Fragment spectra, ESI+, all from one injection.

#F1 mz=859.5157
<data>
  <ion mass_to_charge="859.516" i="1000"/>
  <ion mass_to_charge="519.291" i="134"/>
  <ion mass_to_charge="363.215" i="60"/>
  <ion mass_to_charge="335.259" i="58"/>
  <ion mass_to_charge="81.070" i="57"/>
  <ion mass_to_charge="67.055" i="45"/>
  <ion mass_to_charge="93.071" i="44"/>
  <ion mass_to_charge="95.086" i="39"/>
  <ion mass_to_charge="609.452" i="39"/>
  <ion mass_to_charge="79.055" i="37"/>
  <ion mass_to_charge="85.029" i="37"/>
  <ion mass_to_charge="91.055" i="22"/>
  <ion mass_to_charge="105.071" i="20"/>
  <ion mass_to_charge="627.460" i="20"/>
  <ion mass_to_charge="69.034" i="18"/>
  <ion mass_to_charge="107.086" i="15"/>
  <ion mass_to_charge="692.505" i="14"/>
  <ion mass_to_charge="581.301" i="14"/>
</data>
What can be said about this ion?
By mass alone: 107.086 C8H11+, 105.071 C8H9+, 95.086 C7H11+, 93.071 C7H9+, 91.055 C7H7+, 85.029 C4H5O2+, 81.070 C6H9+, 79.055 C6H7+, 69.034 C4H5O+, 67.055 C5H7+. Retention 13.0 min.

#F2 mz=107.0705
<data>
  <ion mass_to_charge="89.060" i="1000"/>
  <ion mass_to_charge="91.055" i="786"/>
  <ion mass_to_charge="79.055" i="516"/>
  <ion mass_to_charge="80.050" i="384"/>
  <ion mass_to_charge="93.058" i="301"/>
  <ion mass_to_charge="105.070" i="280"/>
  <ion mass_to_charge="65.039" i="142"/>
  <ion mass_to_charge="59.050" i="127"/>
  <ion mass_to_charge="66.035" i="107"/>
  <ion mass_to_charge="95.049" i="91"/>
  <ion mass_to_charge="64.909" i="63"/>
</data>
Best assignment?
Likely Diethylene glycol, OCCOCCO (C4H10O3, [M+H]+). Retention 13.6 min.

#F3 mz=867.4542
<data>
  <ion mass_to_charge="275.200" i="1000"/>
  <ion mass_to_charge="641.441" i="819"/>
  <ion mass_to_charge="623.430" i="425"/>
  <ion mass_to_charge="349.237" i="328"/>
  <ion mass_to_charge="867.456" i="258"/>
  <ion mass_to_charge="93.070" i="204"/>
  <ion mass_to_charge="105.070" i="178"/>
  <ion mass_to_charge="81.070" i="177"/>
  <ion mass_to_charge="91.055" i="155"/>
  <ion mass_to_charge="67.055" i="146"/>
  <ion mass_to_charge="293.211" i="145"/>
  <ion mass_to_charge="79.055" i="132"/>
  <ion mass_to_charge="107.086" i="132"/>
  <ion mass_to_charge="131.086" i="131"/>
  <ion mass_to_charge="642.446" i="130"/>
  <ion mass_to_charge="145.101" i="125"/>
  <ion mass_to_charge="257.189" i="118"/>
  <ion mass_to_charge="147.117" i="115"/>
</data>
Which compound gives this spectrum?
By mass alone: 147.117 C11H15+, 145.101 C11H13+, 131.086 C10H11+, 107.086 C8H11+, 105.070 C8H9+, 93.070 C7H9+, 91.055 C7H7+, 81.070 C6H9+, 79.055 C6H7+, 67.055 C5H7+. Retention 13.2 min.

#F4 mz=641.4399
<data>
  <ion mass_to_charge="275.200" i="1000" label="C18H27O2+"/>
  <ion mass_to_charge="641.441" i="905" label="precursor"/>
  <ion mass_to_charge="623.430" i="828"/>
  <ion mass_to_charge="349.237" i="431" label="C21H33O4+"/>
  <ion mass_to_charge="93.070" i="231" label="C7H9+"/>
  <ion mass_to_charge="81.070" i="225" label="C6H9+"/>
  <ion mass_to_charge="105.070" i="199" label="C8H9+"/>
  <ion mass_to_charge="91.055" i="160" label="C7H7+"/>
  <ion mass_to_charge="67.055" i="153" label="C5H7+"/>
  <ion mass_to_charge="79.055" i="152" label="C6H7+"/>
  <ion mass_to_charge="257.190" i="152"/>
  <ion mass_to_charge="95.086" i="146" label="C7H11+"/>
  <ion mass_to_charge="131.086" i="137" label="C10H11+"/>
  <ion mass_to_charge="624.432" i="131"/>
  <ion mass_to_charge="107.086" i="127" label="C8H11+"/>
  <ion mass_to_charge="119.086" i="119" label="C9H11+"/>
  <ion mass_to_charge="293.211" i="117" label="C18H29O3+"/>
  <ion mass_to_charge="145.101" i="113" label="C11H13+"/>
</data>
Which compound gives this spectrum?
Ion formula probably C39H61O7+. Retention 13.4 min.
Ranked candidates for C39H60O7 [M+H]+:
  CCC=CCC1C(=O)C=CC1CCCCCCCC(=O)OCC(CO)OC(=O)CCCCCCCC1C=CC(=O)C1CC=CCC (in silico), p=0.13
  CCC=CCC1C(=O)C=CC1CCCCCCCC(=O)OCC(O)COC(=O)CCCCCCCC1C=CC(=O)C1CC=CCC (in silico), p=0.04
  other, p=0.83

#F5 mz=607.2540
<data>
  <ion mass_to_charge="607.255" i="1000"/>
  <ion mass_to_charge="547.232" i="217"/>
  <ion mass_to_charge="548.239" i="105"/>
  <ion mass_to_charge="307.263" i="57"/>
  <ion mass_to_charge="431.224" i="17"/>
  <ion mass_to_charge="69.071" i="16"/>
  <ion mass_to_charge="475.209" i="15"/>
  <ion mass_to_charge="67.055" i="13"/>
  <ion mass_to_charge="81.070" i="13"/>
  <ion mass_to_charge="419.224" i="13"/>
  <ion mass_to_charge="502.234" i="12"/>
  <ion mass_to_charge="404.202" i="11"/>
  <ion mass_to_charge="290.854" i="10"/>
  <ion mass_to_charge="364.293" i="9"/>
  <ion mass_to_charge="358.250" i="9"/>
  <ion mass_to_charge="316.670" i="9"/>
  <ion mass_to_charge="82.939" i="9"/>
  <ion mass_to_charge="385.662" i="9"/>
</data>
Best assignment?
Ion formula probably C35H35N4O6+. Another ion of the same compound would help confirm this. Retention 13.4 min.

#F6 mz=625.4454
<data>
  <ion mass_to_charge="625.445" i="1000" label="precursor"/>
  <ion mass_to_charge="81.070" i="200" label="C6H9+"/>
  <ion mass_to_charge="67.055" i="183" label="C5H7+"/>
  <ion mass_to_charge="79.055" i="160" label="C6H7+"/>
  <ion mass_to_charge="273.184" i="153"/>
  <ion mass_to_charge="93.070" i="137" label="C7H9+"/>
  <ion mass_to_charge="91.055" i="133" label="C7H7+"/>
  <ion mass_to_charge="95.086" i="111" label="C7H11+"/>
  <ion mass_to_charge="119.086" i="93" label="C9H11+"/>
  <ion mass_to_charge="105.070" i="90" label="C8H9+"/>
  <ion mass_to_charge="107.086" i="85" label="C8H11+"/>
  <ion mass_to_charge="335.258" i="74" label="C21H35O3+"/>
  <ion mass_to_charge="95.049" i="71" label="C6H7O+"/>
  <ion mass_to_charge="55.055" i="66" label="C4H7+"/>
  <ion mass_to_charge="121.102" i="65" label="C9H13+"/>
  <ion mass_to_charge="607.436" i="62" label="C39H59O5+"/>
  <ion mass_to_charge="131.086" i="60" label="C10H11+"/>
  <ion mass_to_charge="145.101" i="59" label="C11H13+"/>
</data>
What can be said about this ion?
Ion formula probably C39H61O6+. Retention 13.0 min.

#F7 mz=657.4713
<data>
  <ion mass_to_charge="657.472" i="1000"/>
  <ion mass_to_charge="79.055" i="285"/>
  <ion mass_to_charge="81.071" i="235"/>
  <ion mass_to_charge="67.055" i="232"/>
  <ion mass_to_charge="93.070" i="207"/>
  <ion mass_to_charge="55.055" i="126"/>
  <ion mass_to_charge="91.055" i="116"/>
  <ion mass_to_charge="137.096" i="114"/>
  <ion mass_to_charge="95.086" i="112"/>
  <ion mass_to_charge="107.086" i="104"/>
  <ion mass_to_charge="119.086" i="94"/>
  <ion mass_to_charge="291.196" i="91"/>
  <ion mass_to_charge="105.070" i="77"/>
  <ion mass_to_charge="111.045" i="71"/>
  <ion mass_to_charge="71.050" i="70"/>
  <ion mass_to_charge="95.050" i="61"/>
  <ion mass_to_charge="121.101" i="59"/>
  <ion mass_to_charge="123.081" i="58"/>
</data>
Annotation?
By mass alone: 137.096 C9H13O+, 123.081 C8H11O+, 121.101 C9H13+, 119.086 C9H11+, 111.045 C6H7O2+, 107.086 C8H11+, 105.070 C8H9+, 95.086 C7H11+, 95.050 C6H7O+, 93.070 C7H9+, 91.055 C7H7+, 81.071 C6H9+, 79.055 C6H7+, 71.050 C4H7O+. Retention 13.0 min.

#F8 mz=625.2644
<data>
  <ion mass_to_charge="625.266" i="1000" label="precursor"/>
  <ion mass_to_charge="538.258" i="106"/>
  <ion mass_to_charge="565.246" i="51" label="C33H33N4O5+"/>
  <ion mass_to_charge="275.201" i="27" label="C18H27O2+"/>
  <ion mass_to_charge="493.263" i="26" label="C33H35NO3+•"/>
  <ion mass_to_charge="276.205" i="21"/>
  <ion mass_to_charge="451.215" i="20"/>
  <ion mass_to_charge="503.240" i="20"/>
  <ion mass_to_charge="105.070" i="19" label="C8H9+"/>
  <ion mass_to_charge="67.055" i="19" label="C5H7+"/>
  <ion mass_to_charge="95.086" i="18" label="C7H11+"/>
  <ion mass_to_charge="133.101" i="17" label="C10H13+"/>
  <ion mass_to_charge="119.086" i="16" label="C9H11+"/>
  <ion mass_to_charge="93.070" i="16" label="C7H9+"/>
  <ion mass_to_charge="539.255" i="16" label="C33H35N2O5+"/>
  <ion mass_to_charge="81.070" i="14" label="C6H9+"/>
  <ion mass_to_charge="135.082" i="13"/>
  <ion mass_to_charge="55.055" i="13" label="C4H7+"/>
</data>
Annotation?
Ion formula probably C35H37N4O7+. A better scan would help confirm this. Retention 13.4 min.

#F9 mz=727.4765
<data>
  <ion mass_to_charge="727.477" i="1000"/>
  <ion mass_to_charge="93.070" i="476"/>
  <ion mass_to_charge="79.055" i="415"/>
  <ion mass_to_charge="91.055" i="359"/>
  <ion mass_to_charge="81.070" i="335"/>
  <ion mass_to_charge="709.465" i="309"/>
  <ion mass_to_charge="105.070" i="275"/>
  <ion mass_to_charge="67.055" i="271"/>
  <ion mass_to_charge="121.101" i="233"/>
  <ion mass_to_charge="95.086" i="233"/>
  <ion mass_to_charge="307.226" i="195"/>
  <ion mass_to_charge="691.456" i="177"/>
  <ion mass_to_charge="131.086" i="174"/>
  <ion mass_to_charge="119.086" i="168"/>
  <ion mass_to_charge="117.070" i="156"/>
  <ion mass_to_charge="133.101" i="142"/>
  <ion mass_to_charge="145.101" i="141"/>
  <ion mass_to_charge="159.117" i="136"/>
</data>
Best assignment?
Formula candidates: C43H67O9+ 0.73; C41H68NaO9+ 0.23. The first would be C43H66O9 as [M+H]+. Under C43H67O9+: main product ions: 691.456 C43H63O7+, 307.226 C19H31O3+, 159.117 C12H15+, 145.101 C11H13+, 133.101 C10H13+, 131.086 C10H11+, 121.101 C9H13+, 119.086 C9H11+, 117.070 C9H9+, 105.070 C8H9+, 95.086 C7H11+, 93.070 C7H9+, 91.055 C7H7+, 81.070 C6H9+, 79.055 C6H7+, 67.055 C5H7+. Mass differences fit 2 H2O to 691.456. Retention 13.6 min.

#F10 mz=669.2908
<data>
  <ion mass_to_charge="669.291" i="1000" label="precursor"/>
  <ion mass_to_charge="637.263" i="535"/>
  <ion mass_to_charge="587.228" i="280" label="C35H31N4O5+"/>
  <ion mass_to_charge="619.254" i="212" label="C36H35N4O6+"/>
  <ion mass_to_charge="543.238" i="122"/>
  <ion mass_to_charge="527.204" i="51"/>
  <ion mass_to_charge="638.266" i="50"/>
  <ion mass_to_charge="275.080" i="27"/>
  <ion mass_to_charge="119.116" i="24"/>
  <ion mass_to_charge="289.820" i="24"/>
  <ion mass_to_charge="56.962" i="22"/>
  <ion mass_to_charge="58.965" i="18"/>
</data>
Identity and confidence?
Ion formula probably C37H41N4O8+. Retention 13.0 min.

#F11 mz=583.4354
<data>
  <ion mass_to_charge="583.435" i="1000" label="precursor"/>
  <ion mass_to_charge="93.070" i="177" label="C7H9+"/>
  <ion mass_to_charge="79.055" i="152" label="C6H7+"/>
  <ion mass_to_charge="81.070" i="140" label="C6H9+"/>
  <ion mass_to_charge="67.055" i="135" label="C5H7+"/>
  <ion mass_to_charge="105.070" i="127" label="C8H9+"/>
  <ion mass_to_charge="95.086" i="100" label="C7H11+"/>
  <ion mass_to_charge="107.086" i="93" label="C8H11+"/>
  <ion mass_to_charge="91.055" i="90" label="C7H7+"/>
  <ion mass_to_charge="133.101" i="86" label="C10H13+"/>
  <ion mass_to_charge="119.086" i="83" label="C9H11+"/>
  <ion mass_to_charge="131.086" i="73" label="C10H11+"/>
  <ion mass_to_charge="121.102" i="65" label="C9H13+"/>
  <ion mass_to_charge="145.101" i="63" label="C11H13+"/>
  <ion mass_to_charge="565.424" i="62"/>
  <ion mass_to_charge="55.055" i="60" label="C4H7+"/>
  <ion mass_to_charge="147.117" i="59" label="C11H15+"/>
  <ion mass_to_charge="171.116" i="58" label="C13H15+"/>
</data>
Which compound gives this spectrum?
Ion formula probably C37H59O5+. Retention 13.5 min.

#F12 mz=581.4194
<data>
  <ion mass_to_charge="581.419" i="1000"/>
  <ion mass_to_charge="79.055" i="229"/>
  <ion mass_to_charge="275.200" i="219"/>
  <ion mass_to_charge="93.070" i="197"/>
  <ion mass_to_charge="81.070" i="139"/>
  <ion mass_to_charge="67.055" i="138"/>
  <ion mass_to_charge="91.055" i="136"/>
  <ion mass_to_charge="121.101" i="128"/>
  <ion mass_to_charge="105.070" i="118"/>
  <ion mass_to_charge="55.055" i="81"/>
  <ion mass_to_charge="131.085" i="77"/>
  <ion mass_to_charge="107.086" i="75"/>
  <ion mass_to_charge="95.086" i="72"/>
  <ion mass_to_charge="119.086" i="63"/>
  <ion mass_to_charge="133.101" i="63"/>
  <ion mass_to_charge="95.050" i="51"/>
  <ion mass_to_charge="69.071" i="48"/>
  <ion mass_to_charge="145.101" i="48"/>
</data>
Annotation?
Formula candidates: C37H57O5+ 0.84. Under C37H57O5+: fragment formulas: 275.200 C18H27O2+, 145.101 C11H13+, 133.101 C10H13+, 131.085 C10H11+, 121.101 C9H13+, 119.086 C9H11+, 107.086 C8H11+, 105.070 C8H9+, 95.086 C7H11+, 95.050 C6H7O+, 93.070 C7H9+, 91.055 C7H7+, 81.070 C6H9+, 79.055 C6H7+, 69.071 C5H9+, 67.055 C5H7+, 55.055 C4H7+. Retention 13.3 min.

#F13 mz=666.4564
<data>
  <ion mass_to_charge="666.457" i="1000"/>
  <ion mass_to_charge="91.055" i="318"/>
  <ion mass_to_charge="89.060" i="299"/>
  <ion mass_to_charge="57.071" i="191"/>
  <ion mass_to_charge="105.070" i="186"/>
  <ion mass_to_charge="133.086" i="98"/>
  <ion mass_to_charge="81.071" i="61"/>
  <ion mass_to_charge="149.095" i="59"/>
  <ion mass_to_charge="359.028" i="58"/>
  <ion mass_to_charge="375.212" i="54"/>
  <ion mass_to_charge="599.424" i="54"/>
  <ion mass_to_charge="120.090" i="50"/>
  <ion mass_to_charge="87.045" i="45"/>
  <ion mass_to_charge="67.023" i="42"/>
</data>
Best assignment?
By mass alone: 133.086 C6H13O3+, 105.070 C8H9+, 91.055 C7H7+, 89.060 C4H9O2+, 81.071 C6H9+. Retention 13.1 min.

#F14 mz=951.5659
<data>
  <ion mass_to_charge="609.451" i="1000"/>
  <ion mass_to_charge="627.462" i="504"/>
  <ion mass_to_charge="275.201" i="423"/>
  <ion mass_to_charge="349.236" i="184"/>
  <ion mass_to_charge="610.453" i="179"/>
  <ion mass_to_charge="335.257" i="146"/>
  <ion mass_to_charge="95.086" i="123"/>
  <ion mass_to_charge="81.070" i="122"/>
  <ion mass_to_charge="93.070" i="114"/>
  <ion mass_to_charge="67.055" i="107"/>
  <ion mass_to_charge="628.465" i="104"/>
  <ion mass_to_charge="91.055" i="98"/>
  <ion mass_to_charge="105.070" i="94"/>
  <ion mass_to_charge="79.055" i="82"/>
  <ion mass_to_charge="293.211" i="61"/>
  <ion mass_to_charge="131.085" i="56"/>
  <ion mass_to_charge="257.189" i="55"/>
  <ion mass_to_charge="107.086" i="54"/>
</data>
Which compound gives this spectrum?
Mass differences fit C12H20O10 to 627.462. By mass alone: 131.085 C10H11+, 107.086 C8H11+, 105.070 C8H9+, 95.086 C7H11+, 93.070 C7H9+, 91.055 C7H7+, 81.070 C6H9+, 79.055 C6H7+, 67.055 C5H7+. Retention 13.1 min.

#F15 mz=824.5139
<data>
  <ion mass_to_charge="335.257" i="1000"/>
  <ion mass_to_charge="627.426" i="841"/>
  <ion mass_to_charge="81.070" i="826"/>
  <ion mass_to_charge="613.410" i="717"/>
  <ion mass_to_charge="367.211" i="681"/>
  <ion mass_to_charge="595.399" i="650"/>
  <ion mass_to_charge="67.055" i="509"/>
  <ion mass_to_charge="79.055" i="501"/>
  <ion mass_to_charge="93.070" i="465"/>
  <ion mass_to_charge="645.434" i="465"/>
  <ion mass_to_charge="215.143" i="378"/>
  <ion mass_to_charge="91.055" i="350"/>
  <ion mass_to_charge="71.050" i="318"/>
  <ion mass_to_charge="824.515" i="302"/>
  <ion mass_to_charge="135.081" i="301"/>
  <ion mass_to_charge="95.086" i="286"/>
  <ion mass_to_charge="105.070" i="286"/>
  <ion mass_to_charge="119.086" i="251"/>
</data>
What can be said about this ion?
By mass alone: 135.081 C9H11O+, 119.086 C9H11+, 105.070 C8H9+, 95.086 C7H11+, 93.070 C7H9+, 91.055 C7H7+, 81.070 C6H9+, 79.055 C6H7+. Retention 13.3 min.

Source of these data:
Run details: run type: pooled QC
Dataset: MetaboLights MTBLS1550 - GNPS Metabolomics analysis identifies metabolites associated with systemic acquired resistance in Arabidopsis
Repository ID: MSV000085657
